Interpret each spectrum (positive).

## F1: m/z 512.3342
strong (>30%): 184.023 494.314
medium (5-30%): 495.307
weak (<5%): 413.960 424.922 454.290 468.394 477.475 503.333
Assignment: Composition C24H51NO8P+; not identified further. This scan alone may not settle the call. Much of the strong signal is not assigned to this ion. Eluted at 3.7 min.

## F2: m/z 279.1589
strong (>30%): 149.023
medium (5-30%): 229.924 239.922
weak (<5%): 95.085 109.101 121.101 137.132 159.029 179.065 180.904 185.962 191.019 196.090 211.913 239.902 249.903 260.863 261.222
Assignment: [M+H]+ of C16H22O4; a weak lead is Dibutyl phthalate, CCCCOC(=O)c1ccccc1C(=O)OCCCC or something close to it. Confidence 0.60. Eluted at 3.8 min.
Fragment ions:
- 149.023 = C8H5O3+ (C8H18O lost)
- 109.101 = C8H13+ (C8H10O4 lost)
Structure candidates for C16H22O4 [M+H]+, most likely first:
- Dibutyl phthalate, CCCCOC(=O)c1ccccc1C(=O)OCCCC, p=0.60
- other, p=0.40

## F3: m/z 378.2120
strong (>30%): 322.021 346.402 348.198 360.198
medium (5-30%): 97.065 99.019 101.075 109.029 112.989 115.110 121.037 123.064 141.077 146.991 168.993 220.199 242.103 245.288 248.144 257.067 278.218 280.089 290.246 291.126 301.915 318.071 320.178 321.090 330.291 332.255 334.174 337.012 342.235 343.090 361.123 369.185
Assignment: Best ion formula, uncertain: C17H32NO8+. This scan alone may not settle the call. Much of the strong signal is not assigned to this ion. Eluted at 3.9 min.

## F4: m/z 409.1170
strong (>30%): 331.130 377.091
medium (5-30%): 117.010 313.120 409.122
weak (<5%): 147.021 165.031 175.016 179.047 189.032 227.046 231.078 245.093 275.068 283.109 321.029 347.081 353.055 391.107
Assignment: Reads as metal adduct ion. Confidence 0.80. Eluted at 4.1 min.

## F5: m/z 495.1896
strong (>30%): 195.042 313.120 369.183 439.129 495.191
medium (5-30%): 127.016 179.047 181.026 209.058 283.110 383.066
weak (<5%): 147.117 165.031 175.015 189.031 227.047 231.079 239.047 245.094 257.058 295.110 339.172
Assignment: Neutral losses: C4H8 to 439.129. Candidate ion formulas, none certain: C21H37O9P2+, score 0.84. The first would be C21H36O9P2 as [M+H]+. Under C21H37O9P2+: main product ions: 439.129 C17H29O9P2+, 383.066 C13H21O9P2+, 369.183 C19H30O5P+, 313.120 C15H22O5P+, 283.110 C14H20O4P+, 227.047 C10H12O4P+, 209.058 C7H14O5P+, 195.042 C6H12O5P+, 181.026 C5H10O5P+, 179.047 C6H12O4P+, 127.016 C2H8O4P+. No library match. Eluted at 4.4 min.

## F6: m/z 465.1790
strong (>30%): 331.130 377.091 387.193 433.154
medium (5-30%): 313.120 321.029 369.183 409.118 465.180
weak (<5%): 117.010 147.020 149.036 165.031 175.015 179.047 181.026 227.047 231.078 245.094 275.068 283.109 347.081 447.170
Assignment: Neutral losses: CH4O to 433.154, C4H8 to 409.118. Candidate ion formulas, none certain: C20H35O8P2+, score 0.68. The first would be C20H34O8P2 as [M+H]+. Under C20H35O8P2+: assigned ions: 447.170 C20H33O7P2+, 433.154 C19H31O7P2+, 409.118 C16H27O8P2+, 377.091 C15H23O7P2+, 369.183 C19H30O5P+, 321.029 C11H15O7P2+, 313.120 C15H22O5P+, 181.026 C5H10O5P+. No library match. Eluted at 4.5 min.

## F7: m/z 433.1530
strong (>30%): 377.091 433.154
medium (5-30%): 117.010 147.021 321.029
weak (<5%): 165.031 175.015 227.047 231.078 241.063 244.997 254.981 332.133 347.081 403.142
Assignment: Best ion formula, uncertain: C19H31O7P2+. Confidence 0.54. Eluted at 4.5 min.
Fragment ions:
- 433.154 = precursor
- 377.091 = C15H23O7P2+ (C4H8 lost)
- 347.081 = C14H21O6P2+ (C5H10O lost)
- 321.029 = C11H15O7P2+ (C8H16 lost)
- 175.015 = C6H8O4P+
- 165.031 = C5H10O4P+
- 147.021 = C5H8O3P+
Structure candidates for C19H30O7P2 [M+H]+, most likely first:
- CC(C)(C)c1ccc(OP2(=O)OCC3(COP(=O)(O)C3)CO2)c(C(C)(C)C)c1 (in silico), p=0.16
- other, p=0.84

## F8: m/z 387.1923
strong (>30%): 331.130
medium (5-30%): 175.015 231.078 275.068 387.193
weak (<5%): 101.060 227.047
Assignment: Neutral losses: C4H8 to 331.130. Candidate ion formulas, none certain: C19H32O6P+, score 0.58; C24H28NaO3+, score 0.09. Under C19H32O6P+: peaks explained: 331.130 C15H24O6P+, 275.068 C11H16O6P+, 231.078 C10H16O4P+, 175.015 C6H8O4P+. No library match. Eluted at 4.5 min.

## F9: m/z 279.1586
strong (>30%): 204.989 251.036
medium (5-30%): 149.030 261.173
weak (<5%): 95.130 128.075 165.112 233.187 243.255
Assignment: Composition C16H23O4+; not identified further. This scan alone may not settle the call. Much of the strong signal is not assigned to this ion. Eluted at 4.7 min.

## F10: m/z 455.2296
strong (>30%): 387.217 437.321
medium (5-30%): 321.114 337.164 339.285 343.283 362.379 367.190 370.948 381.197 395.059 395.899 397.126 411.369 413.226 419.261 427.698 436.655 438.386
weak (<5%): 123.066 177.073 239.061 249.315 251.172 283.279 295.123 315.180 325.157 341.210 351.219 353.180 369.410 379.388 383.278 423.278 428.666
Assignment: Best ion formula, uncertain: C25H27N8O+. This scan alone may not settle the call. Much of the strong signal is not assigned to this ion. Eluted at 4.8 min.

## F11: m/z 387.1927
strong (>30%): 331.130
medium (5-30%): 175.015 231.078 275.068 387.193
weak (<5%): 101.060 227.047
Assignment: Neutral losses: C4H8 to 331.130. Candidate ion formulas, none certain: C19H32O6P+, score 0.41. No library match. Eluted at 4.9 min.

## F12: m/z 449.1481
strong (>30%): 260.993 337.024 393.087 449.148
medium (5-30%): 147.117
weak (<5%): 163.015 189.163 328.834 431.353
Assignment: Neutral losses: C4H8 to 393.087. By mass alone: 147.117 C11H15+. Candidate ion formulas, none certain: C19H31O8P2+, score 0.46; C24H27NaO5P+, score 0.17. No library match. Eluted at 4.9 min.

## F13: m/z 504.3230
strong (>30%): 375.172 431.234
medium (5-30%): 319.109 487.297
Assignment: Best ion formula, uncertain: C29H47NO4P+. Confidence 0.59. Eluted at 5.0 min.
Fragment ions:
- 487.297 = C29H44O4P+ (NH3 lost)
- 431.234 = C25H36O4P+ (C4H11N lost)
- 375.172 = C21H28O4P+ (C8H19N lost)
- 319.109 = C17H20O4P+ (C12H27N lost)
Structure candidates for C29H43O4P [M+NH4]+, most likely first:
- CC(C)(C)c1cc2c(c(C(C)(C)C)c1)OP(=O)(O)Oc1c(cc(C(C)(C)C)cc1C(C)(C)C)C2, p=0.47
- other, p=0.53

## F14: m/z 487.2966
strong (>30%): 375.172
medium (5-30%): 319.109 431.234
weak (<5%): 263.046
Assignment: [M+H]+ of C29H43O4P; best candidate, uncertain: CC(C)(C)c1cc2c(c(C(C)(C)C)c1)OP(=O)(O)Oc1c(cc(C(C)(C)C)cc1C(C)(C)C)C2. Class: Organic phosphoric acids and derivatives. Confidence 0.54. Eluted at 5.0 min.
Fragment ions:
- 431.234 = C25H36O4P+ (C4H8 lost)
- 375.172 = C21H28O4P+ (C8H16 lost)
- 319.109 = C17H20O4P+ (C12H24 lost)
Structure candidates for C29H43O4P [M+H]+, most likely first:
- CC(C)(C)c1cc2c(c(C(C)(C)C)c1)OP(=O)(O)Oc1c(cc(C(C)(C)C)cc1C(C)(C)C)C2, p=0.54
- CC(C)(C)c1ccc2c(C(C)(C)C)c1Cc1c(C(C)(C)C)ccc(c1C(C)(C)C)OP(=O)(O)O2, p=0.04
- COP1(=O)Oc2c(cc(C(C)(C)C)cc2C(C)(C)C)-c2cc(C(C)(C)C)cc(C(C)(C)C)c2O1, p=0.04
- CC(C)(C)c1cc2c(c(C(C)(C)C)c1)Cc1c(cc(C(C)(C)C)cc1C(C)(C)C)OP(=O)(O)O2, p=0.04
- other, p=0.34

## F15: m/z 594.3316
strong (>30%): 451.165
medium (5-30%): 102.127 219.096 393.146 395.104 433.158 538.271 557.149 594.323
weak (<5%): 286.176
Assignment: Neutral losses: C4H8 to 538.271. By mass alone: 102.127 C6H16N+. Candidate ion formulas, none certain: C37H44N3O4+, score 0.31. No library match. Eluted at 5.1 min.

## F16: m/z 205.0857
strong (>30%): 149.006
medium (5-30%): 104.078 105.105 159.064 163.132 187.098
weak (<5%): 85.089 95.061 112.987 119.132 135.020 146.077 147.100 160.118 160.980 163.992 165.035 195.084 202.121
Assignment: Best ion formula, uncertain: C12H13O3+. This scan alone may not settle the call. Much of the strong signal is not assigned to this ion. Eluted at 5.3 min.

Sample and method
Sample origin: Homo sapiens
Acquired on: LTQ Velos ETD
Material: blood plasma
Method: LC-MS/MS lipidomics positive mode
Clinical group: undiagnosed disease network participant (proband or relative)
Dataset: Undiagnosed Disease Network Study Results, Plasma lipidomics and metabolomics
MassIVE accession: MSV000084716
